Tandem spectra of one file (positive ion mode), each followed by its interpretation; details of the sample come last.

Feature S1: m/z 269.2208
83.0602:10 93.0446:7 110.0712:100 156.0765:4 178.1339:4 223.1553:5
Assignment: Small ions: 83.0602 C4H7N2+. The spectrum may be mixed. Retention 8.8 min. Collision energy 50.

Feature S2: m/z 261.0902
68.0493:35[C4H6N+] 70.0650:100[C4H8N+] 84.0443:35[C4H6NO+] 86.0599:20[C4H8NO+] 91.0543:20[C7H7+] 98.0600:33[C5H8NO+] 107.0491:76[C7H7O+] 120.0807:78[C8H10N+] 136.0757:90[C8H10NO+] 197.1283:18[C10H17N2O2+ (loss of O2S)]
Assignment: Tentatively PyroGlu-Met, CSCCC(NC(=O)C1CCC(=O)N1)C(=O)O or a related isomer (C10H16N2O4S, [M+H]+). The spectrum may be mixed. Retention 1.7 min. Collision energy 50.

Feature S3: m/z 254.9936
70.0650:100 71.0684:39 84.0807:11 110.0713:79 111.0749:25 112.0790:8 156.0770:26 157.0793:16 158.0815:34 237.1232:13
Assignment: No confident match or formula. The spectrum may be mixed. Retention 11.9 min. Collision energy 50.

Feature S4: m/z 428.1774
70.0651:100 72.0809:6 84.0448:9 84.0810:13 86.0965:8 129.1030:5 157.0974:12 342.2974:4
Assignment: Tentative formulas, best first: C17H26N5O8+ (85% of fragment height). Small ions: 157.0974 C7H13N2O2+, 86.0965 C5H12N+, 84.0810 C5H10N+, 84.0448 C4H6NO+, 72.0809 C4H10N+, 70.0651 C4H8N+. Often a marker: 70.0651 (proline immonium); isomers are possible. Retention 7.9 min. Collision energy 50.

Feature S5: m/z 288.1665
60.0555:17 70.0650:100[C4H8N+] 86.0963:9[C5H12N+] 98.0600:3 112.0867:10[C5H10N3+] 116.0705:5[C5H10NO2+] 158.0923:4[C6H12N3O2+] 175.1189:19[C6H15N4O2+] 229.1538:4 271.1761:8
Assignment: Ion formula probably C11H22N5O4+. Likely class: Carboxylic acids and derivatives. The spectrum may be mixed. Retention 10.5 min. Collision energy 50.
Chance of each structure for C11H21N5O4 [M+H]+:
Arginylhydroxyproline, N=C(N)NCCCC(N)C(=O)N1CC(O)CC1C(=O)O 13%
other 87%

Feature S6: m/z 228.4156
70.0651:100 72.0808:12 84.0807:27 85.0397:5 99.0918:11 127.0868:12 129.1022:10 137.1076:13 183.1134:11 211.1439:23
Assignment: Unassigned. Retention 9.0 min. Collision energy 50.

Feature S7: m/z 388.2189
70.0651:100[C4H8N+] 84.0806:75[C5H10N+] 86.0599:69[C4H8NO+] 89.0987:9 129.1022:26[C6H13N2O+] 143.0815:37[C6H11N2O2+] 147.1133:17[C6H15N2O2+] 155.0799:10[C5H9N5O+•] 171.0763:22[C7H11N2O3+] 388.2212:21[precursor]
Assignment: Likely formula C16H29N5O6 ([M+H]+, ion C16H30N5O6+). Likely class: Polypeptides. Retention 13.3 min. Collision energy 50.

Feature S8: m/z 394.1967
84.0806:78[C5H10N+] 86.0964:89[C5H12N+] 108.9898:65 120.0806:100[C8H10N+]
Assignment: Tentatively Asp-Leu-Phe, CC(C)CC(NC(=O)C(N)CC(=O)O)C(=O)NC(Cc1ccccc1)C(=O)O or a related isomer (C19H27N3O6, [M+H]+). Retention 7.1 min. Collision energy 50.
Chance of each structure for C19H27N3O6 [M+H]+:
Leu-Phe-Asp, CC(C)CC(N)C(=O)NC(Cc1ccccc1)C(=O)NC(CC(=O)O)C(=O)O 28%
Asp-Leu-Phe, CC(C)CC(NC(=O)C(N)CC(=O)O)C(=O)NC(Cc1ccccc1)C(=O)O 9%
Phe-Leu-Asp, CC(C)CC(NC(=O)C(N)Cc1ccccc1)C(=O)NC(CC(=O)O)C(=O)O 7%
Phe-Asp-Leu, CC(C)CC(NC(=O)C(CC(=O)O)NC(=O)C(N)Cc1ccccc1)C(=O)O 6%
Leu-Asp-Phe, CC(C)CC(N)C(=O)NC(CC(=O)O)C(=O)NC(Cc1ccccc1)C(=O)O 6%
other 44%

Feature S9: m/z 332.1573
58.0650:46[C3H8N+] 91.0541:100[C7H7+] 122.0638:3 204.0625:4 240.2685:23
Assignment: Tentatively H-Lys-Tyr-OH, NCCCCC(N)C(=O)NC(Cc1ccc(O)cc1)C(=O)O or a related isomer (C15H23N3O4, [M+Na]+). Likely class: Carboxylic acids and derivatives. This ion alone may not settle the call. The spectrum may be mixed. Retention 13.2 min. Collision energy 50.

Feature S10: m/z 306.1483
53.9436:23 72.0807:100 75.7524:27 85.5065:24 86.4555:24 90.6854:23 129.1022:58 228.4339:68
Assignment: The ion is C12H24N3O4S+. A better scan would help confirm this. Much of the strong signal is not assigned to this ion. Retention 6.2 min. Collision energy 50.

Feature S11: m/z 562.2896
61.0107:6[C2H5S+] 70.0650:100[C4H8N+] 74.0601:14[C3H8NO+] 104.0532:18[C4H10NS+] 112.0757:6[C6H10NO+] 130.0864:18[C6H12NO2+] 185.0929:7[C8H13N2O3+] 229.1555:43[C11H21N2O3+] 381.2288:6[C22H29N4O2+] 531.9715:6
Assignment: Ion formula probably C24H44N5O8S+. This spectrum alone may not be enough to confirm it. Retention 5.4 min. Collision energy 50.

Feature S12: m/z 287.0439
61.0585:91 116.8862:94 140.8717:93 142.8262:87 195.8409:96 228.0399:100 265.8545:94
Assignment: Reads as inorganic or metal-containing ion. Retention 8.1 min. Collision energy 50.

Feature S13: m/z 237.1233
67.6677:14 93.3071:15 112.1611:12 120.0808:100[C8H10N+] 165.7014:13 166.0857:17[C9H12NO2+ (loss of C3H5NO)] 228.4221:38 233.9003:14
Assignment: Tentatively Ala-phe, CC(N)C(=O)NC(Cc1ccccc1)C(=O)O or a related isomer (C12H16N2O3, [M+H]+). Likely class: Carboxylic acids and derivatives. Retention 8.1 min. Collision energy 50.
Chance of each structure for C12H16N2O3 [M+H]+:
Ala-phe, CC(N)C(=O)NC(Cc1ccccc1)C(=O)O 52%
beta-Ala-Phe, NCCC(=O)NC(Cc1ccccc1)C(=O)O 4%
other 44%

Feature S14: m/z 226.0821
70.0650:47[C4H8N+] 84.0807:21[C5H10N+] 112.0757:6[C6H10NO+] 125.0708:89[C6H9N2O+] 153.0659:5[C7H9N2O2+ (loss of C2H3NO2)] 154.0737:17[C7H10N2O2+•] 181.1337:13 209.1284:100
Assignment: Ion formula probably C9H12N3O4+. The spectrum may be mixed. Retention 6.2 min. Collision energy 50.

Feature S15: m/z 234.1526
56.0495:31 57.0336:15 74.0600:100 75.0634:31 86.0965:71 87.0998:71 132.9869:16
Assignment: Likely formula C10H20N2O4 ([M+H]+, ion C10H21N2O4+). Likely class: Carboxylic acids and derivatives. What was isolated is the M+1 isotope of that ion. Retention 7.1 min. Collision energy 50.

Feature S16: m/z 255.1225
69.0699:25[C5H9+] 79.0540:21[C6H7+] 91.0541:28[C7H7+] 93.0698:52[C7H9+] 107.0856:100[C8H11+] 109.1013:20[C8H13+] 121.1013:20[C9H13+] 135.0804:75[C9H11O+] 149.0968:19[C10H13O+] 163.0760:17[C10H11O2+ (loss of C3H8O3)]
Assignment: Likely formula C13H18O5 ([M+H]+, ion C13H19O5+). Retention 0.7 min. Collision energy 50.
Chance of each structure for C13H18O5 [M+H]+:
CC1CCC2CC(=O)OC3OC4CCC1C23OO4 18%
CC12CCC3CCCC4CC(=O)OC(O1)C34OO2 4%
other 78%

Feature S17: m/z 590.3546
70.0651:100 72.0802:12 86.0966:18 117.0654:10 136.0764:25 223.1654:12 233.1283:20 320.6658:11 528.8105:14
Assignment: Small ions: 117.0654 C4H9N2O2+, 86.0966 C5H12N+, 70.0651 C4H8N+. Often a marker: 86.0966 (leucine or isoleucine immonium), 70.0651 (proline immonium); isomers are possible. Retention 2.6 min. Collision energy 50.

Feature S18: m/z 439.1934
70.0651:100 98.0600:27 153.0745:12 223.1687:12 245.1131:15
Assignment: Small ions: 98.0600 C5H8NO+, 70.0651 C4H8N+. Often a marker: 70.0651 (proline immonium); isomers are possible. Retention 9.4 min. Collision energy 50.

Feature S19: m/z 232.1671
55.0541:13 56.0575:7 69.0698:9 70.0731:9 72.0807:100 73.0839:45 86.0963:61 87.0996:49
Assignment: Small ions: 86.0963 C5H12N+, 72.0807 C4H10N+, 69.0698 C5H9+, 55.0541 C4H7+. Often a marker: 86.0963 (leucine or isoleucine immonium); isomers are possible. The spectrum may be mixed. Retention 3.8 min. Collision energy 50.

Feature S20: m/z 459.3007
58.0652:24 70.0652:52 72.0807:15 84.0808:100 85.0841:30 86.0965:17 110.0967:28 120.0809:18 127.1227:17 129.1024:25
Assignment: Tentative formulas, best first: C30H39N2O2+ (75% of fragment height). Small ions: 129.1024 C6H13N2O+, 127.1227 C7H15N2+, 120.0809 C8H10N+, 110.0967 C7H12N+, 86.0965 C5H12N+, 84.0808 C5H10N+, 72.0807 C4H10N+, 70.0652 C4H8N+, 58.0652 C3H8N+. Often a marker: 120.0809 (phenylalanine immonium), 86.0965 (leucine or isoleucine immonium), 84.0808 (lysine or pipecolate immonium); isomers are possible. Retention 11.1 min. Collision energy 50.

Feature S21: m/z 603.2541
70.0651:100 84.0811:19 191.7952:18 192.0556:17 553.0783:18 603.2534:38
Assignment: Small ions: 84.0811 C5H10N+, 70.0651 C4H8N+. Often a marker: 84.0811 (lysine or pipecolate immonium), 70.0651 (proline immonium); isomers are possible. Retention 9.1 min. Collision energy 50.

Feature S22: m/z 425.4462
57.0698:20[C4H9+] 58.0650:10[C3H8N+] 71.0855:11[C5H11+] 85.1011:6[C6H13+] 86.0964:9[C5H12N+] 95.0859:4 380.3886:100[C25H50NO+ (loss of C2H7N)] 425.4465:23[precursor]
Assignment: Tentatively N-[3-(dimethylamino)propyl]docosanamide, CCCCCCCCCCCCCCCCCCCCCC(=O)NCCCN(C)C or a related isomer (C27H56N2O, [M+H]+). Retention 0.8 min. Collision energy 50.
Chance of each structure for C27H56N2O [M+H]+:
N-[3-(dimethylamino)propyl]docosanamide, CCCCCCCCCCCCCCCCCCCCCC(=O)NCCCN(C)C 70%
other 30%

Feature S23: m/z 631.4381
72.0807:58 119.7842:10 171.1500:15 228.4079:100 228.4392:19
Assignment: Ion formula probably C30H59N6O8+. Much of the strong signal is not assigned to this ion. Retention 3.8 min. Collision energy 50.

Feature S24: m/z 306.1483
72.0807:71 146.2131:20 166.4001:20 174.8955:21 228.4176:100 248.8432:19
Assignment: The ion is C12H24N3O4S+. A better scan would help confirm this. Much of the strong signal is not assigned to this ion. Retention 5.8 min. Collision energy 50.

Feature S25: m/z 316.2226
55.0542:9[C4H7+] 70.0651:15[C4H8N+] 72.0807:100[C4H10N+] 84.0805:45[C5H10N+] 89.9908:5 110.0964:7[C7H12N+] 129.1024:15[C6H13N2O+] 142.1224:8[C8H16NO+] 151.9044:6
Assignment: Ion formula probably C15H30N3O4+. This spectrum alone may not be enough to confirm it. Retention 4.7 min. Collision energy 50.

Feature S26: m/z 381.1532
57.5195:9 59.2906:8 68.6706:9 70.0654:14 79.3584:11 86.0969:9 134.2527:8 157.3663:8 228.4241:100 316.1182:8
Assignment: The ion is C15H26KN4O5+. This ion alone may not settle the call. Much of the strong signal is not assigned to this ion. Retention 6.5 min. Collision energy 50.

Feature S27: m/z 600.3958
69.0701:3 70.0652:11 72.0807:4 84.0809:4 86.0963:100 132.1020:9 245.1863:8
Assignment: Small ions: 132.1020 C6H14NO2+, 86.0963 C5H12N+, 70.0652 C4H8N+. Often a marker: 86.0963 (leucine or isoleucine immonium); isomers are possible. The spectrum may be mixed. Retention 1.7 min. Collision energy 50.

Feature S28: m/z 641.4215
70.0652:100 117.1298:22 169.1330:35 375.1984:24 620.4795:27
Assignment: Small ions: 169.1330 C9H17N2O+, 70.0652 C4H8N+. Often a marker: 70.0652 (proline immonium); isomers are possible. Retention 2.6 min. Collision energy 50.

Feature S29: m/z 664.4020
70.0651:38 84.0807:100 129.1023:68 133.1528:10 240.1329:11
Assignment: Small ions: 129.1023 C6H13N2O+, 84.0807 C5H10N+, 70.0651 C4H8N+. Often a marker: 84.0807 (lysine or pipecolate immonium), 70.0651 (proline immonium); isomers are possible. Retention 13.3 min. Collision energy 50.

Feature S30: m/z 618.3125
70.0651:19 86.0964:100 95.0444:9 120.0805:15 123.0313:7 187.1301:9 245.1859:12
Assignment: Small ions: 120.0805 C8H10N+, 86.0964 C5H12N+, 70.0651 C4H8N+. Often a marker: 120.0805 (phenylalanine immonium), 86.0964 (leucine or isoleucine immonium), 70.0651 (proline immonium); isomers are possible. Retention 1.7 min. Collision energy 50.

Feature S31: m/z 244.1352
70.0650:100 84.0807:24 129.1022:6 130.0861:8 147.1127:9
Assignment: Small ions: 130.0861 C6H12NO2+, 84.0807 C5H10N+, 70.0650 C4H8N+. Often a marker: 84.0807 (lysine or pipecolate immonium), 70.0650 (proline immonium); isomers are possible. The spectrum may be mixed. Retention 12.8 min. Collision energy 50.

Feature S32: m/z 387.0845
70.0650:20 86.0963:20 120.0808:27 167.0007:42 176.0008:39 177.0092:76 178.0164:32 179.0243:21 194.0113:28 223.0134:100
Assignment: Tentative formulas, best first: C15H19N2O8S+ (91% of fragment height). Small ions: 120.0808 C8H10N+, 86.0963 C5H12N+, 70.0650 C4H8N+. Often a marker: 120.0808 (phenylalanine immonium), 86.0963 (leucine or isoleucine immonium), 70.0650 (proline immonium); isomers are possible. Retention 4.8 min. Collision energy 50.

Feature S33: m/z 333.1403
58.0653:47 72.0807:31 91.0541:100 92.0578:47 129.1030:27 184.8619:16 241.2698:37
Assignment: Tentative formulas, best first: C18H19F2N2O2+ (66% of fragment height); C12H21N4O7+ (66% of fragment height). Small ions: 91.0541 C7H7+, 72.0807 C4H10N+, 58.0653 C3H8N+. Often a marker: 91.0541 (benzyl or tropylium); isomers are possible. The spectrum may be mixed. Retention 11.8 min. Collision energy 50.

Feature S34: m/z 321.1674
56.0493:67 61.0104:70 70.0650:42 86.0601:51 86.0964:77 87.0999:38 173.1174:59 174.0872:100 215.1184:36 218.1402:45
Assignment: Likely formula C13H25N3O4S ([M+H]+, ion C13H26N3O4S+). Likely class: Carboxylic acids and derivatives. What was isolated is the M+1 isotope of that ion. The spectrum may be mixed. Retention 5.1 min. Collision energy 50.

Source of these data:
Source: Escherichia coli
Instrument: Thermo Orbitrap Exploris 240
Run details: time: 4 h; dose: 4x MIC; strain: clinical isolate; material: culture supernatant
Title: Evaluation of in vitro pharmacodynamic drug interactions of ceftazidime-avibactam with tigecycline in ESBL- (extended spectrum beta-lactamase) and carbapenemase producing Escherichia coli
